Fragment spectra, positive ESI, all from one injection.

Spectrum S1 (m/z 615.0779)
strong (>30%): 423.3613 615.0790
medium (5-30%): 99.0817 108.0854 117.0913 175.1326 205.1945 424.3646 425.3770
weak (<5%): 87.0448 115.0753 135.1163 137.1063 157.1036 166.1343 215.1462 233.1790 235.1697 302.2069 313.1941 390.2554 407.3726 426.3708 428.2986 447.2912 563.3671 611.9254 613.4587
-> Low-mass fragments fit 135.1163 C10H15+, 117.0913 C6H13O2+, 115.0753 C6H11O2+, 87.0448 C4H7O2+. Eluted at 8.5 min.

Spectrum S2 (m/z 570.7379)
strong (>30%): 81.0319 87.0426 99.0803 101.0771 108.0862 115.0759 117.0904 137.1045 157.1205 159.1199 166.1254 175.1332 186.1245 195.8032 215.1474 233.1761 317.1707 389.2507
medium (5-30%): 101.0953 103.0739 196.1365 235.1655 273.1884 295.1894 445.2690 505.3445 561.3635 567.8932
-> Low-mass fragments fit 115.0759 C6H11O2+, 99.0803 C6H11O+. Eluted at 8.6 min.

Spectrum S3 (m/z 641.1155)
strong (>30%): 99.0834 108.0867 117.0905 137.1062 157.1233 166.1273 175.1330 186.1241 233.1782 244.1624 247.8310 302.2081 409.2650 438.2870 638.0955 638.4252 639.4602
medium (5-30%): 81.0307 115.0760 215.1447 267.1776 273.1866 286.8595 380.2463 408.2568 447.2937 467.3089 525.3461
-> Low-mass fragments fit 115.0760 C6H11O2+. Eluted at 9.3 min.

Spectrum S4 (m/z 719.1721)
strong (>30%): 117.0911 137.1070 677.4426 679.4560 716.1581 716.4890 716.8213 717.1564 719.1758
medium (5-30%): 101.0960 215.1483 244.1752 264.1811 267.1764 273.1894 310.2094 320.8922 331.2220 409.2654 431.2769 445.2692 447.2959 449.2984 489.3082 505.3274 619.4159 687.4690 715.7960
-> Low-mass fragments fit 137.1070 C8H13N2+, 117.0911 C6H13O2+, 101.0960 C6H13O+. Eluted at 9.9 min.

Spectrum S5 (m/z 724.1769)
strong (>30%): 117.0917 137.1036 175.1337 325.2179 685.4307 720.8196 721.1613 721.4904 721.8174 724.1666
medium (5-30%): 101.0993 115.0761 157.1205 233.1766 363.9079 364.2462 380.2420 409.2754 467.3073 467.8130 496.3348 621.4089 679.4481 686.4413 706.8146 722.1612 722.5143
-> Low-mass fragments fit 117.0917 C6H13O2+, 115.0761 C6H11O2+. Eluted at 10.2 min.
